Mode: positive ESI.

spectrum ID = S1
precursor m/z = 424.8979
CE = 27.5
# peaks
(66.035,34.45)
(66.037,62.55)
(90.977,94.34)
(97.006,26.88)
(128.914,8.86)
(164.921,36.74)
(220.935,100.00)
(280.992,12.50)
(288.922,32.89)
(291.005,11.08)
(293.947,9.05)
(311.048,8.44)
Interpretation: Reads as inorganic or metal-containing ion. (p = 0.80). It comes off at 33.6 min.

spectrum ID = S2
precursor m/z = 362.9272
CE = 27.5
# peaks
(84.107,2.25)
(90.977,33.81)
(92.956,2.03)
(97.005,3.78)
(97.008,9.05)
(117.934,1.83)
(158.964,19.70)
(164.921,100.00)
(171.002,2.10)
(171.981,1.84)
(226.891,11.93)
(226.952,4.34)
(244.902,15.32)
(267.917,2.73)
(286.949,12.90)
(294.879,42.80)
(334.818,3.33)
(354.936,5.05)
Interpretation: Reads as inorganic or metal-containing ion. (p = 0.80) The spectrum may be mixed. It comes off at 33.6 min.

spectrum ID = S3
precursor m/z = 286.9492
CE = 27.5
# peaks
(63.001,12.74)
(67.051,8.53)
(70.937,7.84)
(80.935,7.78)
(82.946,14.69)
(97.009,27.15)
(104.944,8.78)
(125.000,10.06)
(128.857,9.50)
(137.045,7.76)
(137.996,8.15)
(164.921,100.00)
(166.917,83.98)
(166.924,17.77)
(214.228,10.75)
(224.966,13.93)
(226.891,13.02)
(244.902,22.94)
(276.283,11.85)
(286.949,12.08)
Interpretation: Reads as inorganic or metal-containing ion. (p = 0.80) The spectrum may be mixed. It comes off at 33.6 min.

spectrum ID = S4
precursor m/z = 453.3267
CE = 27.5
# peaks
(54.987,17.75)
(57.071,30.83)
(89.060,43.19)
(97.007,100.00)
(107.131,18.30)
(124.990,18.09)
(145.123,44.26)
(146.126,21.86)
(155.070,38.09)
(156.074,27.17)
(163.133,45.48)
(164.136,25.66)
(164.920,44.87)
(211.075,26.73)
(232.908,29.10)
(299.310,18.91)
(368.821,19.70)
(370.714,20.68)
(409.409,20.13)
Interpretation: Ion formula C22H46NO8+; adduct and structure open. The selected precursor is its M+1 isotope peak. It comes off at 33.6 min.

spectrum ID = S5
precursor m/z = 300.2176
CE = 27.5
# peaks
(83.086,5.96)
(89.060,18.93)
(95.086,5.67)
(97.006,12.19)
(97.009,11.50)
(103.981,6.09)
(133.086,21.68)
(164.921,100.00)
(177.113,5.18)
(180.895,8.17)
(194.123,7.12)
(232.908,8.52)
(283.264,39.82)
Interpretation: Best ion formula, uncertain: C16H30NO4+. The call may need more than this one scan. Much of the strong signal is not assigned to this ion. The spectrum may be mixed. It comes off at 33.6 min.

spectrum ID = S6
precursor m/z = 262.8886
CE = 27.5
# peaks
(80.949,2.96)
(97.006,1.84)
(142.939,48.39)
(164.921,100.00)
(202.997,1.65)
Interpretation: Reads as inorganic or metal-containing ion. (p = 0.80). It comes off at 33.6 min.

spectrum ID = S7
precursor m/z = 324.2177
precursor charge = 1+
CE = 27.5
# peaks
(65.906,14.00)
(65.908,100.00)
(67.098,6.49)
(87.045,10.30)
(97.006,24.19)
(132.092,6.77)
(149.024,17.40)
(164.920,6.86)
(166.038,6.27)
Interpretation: Ion formula C18H30NO4+; adduct and structure open. This scan alone may not settle the call. Much of the strong signal is not assigned to this ion. It comes off at 33.6 min.

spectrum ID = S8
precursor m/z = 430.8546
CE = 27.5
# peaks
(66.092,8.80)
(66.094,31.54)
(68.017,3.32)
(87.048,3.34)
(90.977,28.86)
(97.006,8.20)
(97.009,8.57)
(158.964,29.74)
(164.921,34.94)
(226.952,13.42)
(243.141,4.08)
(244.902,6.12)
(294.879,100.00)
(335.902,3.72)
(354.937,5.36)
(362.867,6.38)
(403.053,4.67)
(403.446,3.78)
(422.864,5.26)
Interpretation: Reads as inorganic or metal-containing ion. (p = 0.80). It comes off at 33.6 min.

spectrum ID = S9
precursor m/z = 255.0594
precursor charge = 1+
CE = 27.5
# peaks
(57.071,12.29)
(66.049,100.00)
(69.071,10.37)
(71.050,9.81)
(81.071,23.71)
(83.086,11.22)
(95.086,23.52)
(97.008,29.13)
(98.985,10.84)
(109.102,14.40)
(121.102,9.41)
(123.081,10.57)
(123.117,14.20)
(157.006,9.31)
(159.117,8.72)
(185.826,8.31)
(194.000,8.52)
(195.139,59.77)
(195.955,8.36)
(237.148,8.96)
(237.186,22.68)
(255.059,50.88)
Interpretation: Not annotated. The spectrum may be mixed. It comes off at 33.6 min.

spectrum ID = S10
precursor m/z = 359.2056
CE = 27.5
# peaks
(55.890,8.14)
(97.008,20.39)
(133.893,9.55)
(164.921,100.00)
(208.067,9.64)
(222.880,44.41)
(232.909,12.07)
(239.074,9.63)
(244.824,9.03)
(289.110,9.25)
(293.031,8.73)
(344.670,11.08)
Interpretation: Best ion formula, uncertain: C21H28NO4+. The selected precursor is its M+1 isotope peak. It comes off at 33.6 min.

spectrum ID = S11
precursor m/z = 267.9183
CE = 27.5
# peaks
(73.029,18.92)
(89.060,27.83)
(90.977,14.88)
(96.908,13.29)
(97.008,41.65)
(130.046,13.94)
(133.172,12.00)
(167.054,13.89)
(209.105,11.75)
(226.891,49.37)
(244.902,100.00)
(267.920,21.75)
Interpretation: Reads as inorganic or metal-containing ion. (p = 0.80) The spectrum may be mixed. It comes off at 33.6 min.

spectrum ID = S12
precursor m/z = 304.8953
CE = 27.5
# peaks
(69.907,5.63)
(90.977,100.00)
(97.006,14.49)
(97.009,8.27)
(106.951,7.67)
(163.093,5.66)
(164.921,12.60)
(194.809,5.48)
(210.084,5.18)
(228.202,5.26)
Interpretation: Reads as inorganic or metal-containing ion. This scan alone may not settle the call. (p = 0.78). It comes off at 33.6 min.

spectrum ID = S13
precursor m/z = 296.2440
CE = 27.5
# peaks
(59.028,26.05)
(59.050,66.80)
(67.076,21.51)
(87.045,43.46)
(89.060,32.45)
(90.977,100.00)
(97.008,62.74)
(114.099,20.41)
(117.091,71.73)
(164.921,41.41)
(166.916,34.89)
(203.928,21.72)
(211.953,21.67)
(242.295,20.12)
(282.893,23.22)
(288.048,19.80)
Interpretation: Best ion formula, uncertain: C14H34NO5+. The call may need more than this one scan. Much of the strong signal is not assigned to this ion. The spectrum may be mixed. It comes off at 33.7 min.

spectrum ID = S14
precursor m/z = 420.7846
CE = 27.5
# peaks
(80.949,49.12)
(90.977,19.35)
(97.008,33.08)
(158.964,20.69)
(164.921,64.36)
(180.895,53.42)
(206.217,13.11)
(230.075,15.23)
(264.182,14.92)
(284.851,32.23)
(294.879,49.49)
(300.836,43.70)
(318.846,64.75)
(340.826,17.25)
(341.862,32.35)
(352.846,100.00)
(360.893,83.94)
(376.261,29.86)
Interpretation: Reads as inorganic or metal-containing ion. (p = 0.80) The spectrum may be mixed. It comes off at 33.7 min.

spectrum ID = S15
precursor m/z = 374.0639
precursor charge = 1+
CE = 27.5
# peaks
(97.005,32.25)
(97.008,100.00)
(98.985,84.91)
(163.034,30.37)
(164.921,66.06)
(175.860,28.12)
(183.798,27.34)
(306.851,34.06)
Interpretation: Reads as inorganic or metal-containing ion. (p = 0.65). It comes off at 33.7 min.

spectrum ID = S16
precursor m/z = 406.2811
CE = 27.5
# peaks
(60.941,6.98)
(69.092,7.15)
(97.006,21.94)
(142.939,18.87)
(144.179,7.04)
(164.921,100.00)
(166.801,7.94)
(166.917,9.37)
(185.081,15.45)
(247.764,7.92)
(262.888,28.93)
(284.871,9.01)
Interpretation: Best ion formula, uncertain: C20H40NO7+. The call may need more than this one scan. Much of the strong signal is not assigned to this ion. It comes off at 33.7 min.

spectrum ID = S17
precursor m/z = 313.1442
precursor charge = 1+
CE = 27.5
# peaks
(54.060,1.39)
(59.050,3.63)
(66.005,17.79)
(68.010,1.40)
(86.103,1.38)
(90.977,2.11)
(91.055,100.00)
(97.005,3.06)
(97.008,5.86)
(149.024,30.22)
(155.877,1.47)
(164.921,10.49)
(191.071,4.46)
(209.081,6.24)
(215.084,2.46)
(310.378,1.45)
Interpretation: [M+H]+ of C19H20O4; probably Benzyl butyl phthalate, CCCCOC(=O)c1ccccc1C(=O)OCc1ccccc1 or a near isomer. (p = 0.89). It comes off at 33.7 min.
Chance of each structure for C19H20O4 [M+H]+: Benzyl butyl phthalate, CCCCOC(=O)c1ccccc1C(=O)OCc1ccccc1, p=0.89; none of these, p=0.11
Peak assignments: 209.081 C11H13O4+; 191.071 C11H11O3+; 149.024 C8H5O3+; 91.055 C7H7+

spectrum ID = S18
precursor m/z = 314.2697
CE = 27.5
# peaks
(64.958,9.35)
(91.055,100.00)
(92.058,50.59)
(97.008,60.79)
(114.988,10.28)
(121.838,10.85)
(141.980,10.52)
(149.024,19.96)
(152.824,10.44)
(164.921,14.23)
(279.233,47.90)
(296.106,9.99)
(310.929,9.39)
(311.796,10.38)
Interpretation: A weak lead: FA 18:2;O, C18H32O3, [M+NH4]+. Much of the strong signal is not assigned to this ion. The spectrum may be mixed. It comes off at 33.7 min.

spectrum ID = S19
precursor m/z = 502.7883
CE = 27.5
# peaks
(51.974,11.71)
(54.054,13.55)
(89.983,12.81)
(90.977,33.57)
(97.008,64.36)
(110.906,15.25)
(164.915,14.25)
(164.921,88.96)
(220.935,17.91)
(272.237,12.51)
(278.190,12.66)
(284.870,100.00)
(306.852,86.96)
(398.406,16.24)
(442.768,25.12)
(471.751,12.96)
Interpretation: Reads as inorganic or metal-containing ion. (p = 0.80). It comes off at 33.8 min.

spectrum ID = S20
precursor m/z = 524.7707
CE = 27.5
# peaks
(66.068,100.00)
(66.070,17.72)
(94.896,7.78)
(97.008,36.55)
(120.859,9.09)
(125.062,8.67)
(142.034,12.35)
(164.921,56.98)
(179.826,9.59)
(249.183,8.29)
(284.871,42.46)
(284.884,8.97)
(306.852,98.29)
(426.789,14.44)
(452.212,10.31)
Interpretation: Reads as inorganic or metal-containing ion. (p = 0.80). It comes off at 33.8 min.

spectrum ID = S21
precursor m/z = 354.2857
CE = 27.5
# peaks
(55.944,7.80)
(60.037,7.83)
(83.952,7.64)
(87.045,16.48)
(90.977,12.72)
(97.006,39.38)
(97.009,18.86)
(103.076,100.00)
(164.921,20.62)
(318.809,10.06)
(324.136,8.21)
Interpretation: [M+NH4]+ of C17H36O6; best candidate, uncertain: CCCCOCCOCCOCOCCOCCOCCCC. This scan alone may not settle the call. (p = 0.56). It comes off at 33.8 min.
Chance of each structure for C17H36O6 [M+NH4]+: CCCCOCCOCCOCOCCOCCOCCCC, p=0.56; none of these, p=0.44
Peak assignments: 103.076 C5H11O2+; 87.045 C4H7O2+

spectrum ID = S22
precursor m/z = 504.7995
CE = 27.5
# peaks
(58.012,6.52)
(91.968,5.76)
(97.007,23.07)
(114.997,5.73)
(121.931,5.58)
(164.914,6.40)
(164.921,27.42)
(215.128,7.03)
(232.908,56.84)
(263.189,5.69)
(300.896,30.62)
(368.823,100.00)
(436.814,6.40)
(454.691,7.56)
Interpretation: Reads as inorganic or metal-containing ion. (p = 0.80) The spectrum may be mixed. It comes off at 33.8 min.

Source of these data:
Organism: Homo sapiens
MS platform: Thermo Q Exactive Orbitrap
Strain: TERT-hWA
Time: day 0
Treatment: adipogenic differentiation cocktail
Method: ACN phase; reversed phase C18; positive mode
Extract: ACN phase
Material: Adipocyte spheroids
Study: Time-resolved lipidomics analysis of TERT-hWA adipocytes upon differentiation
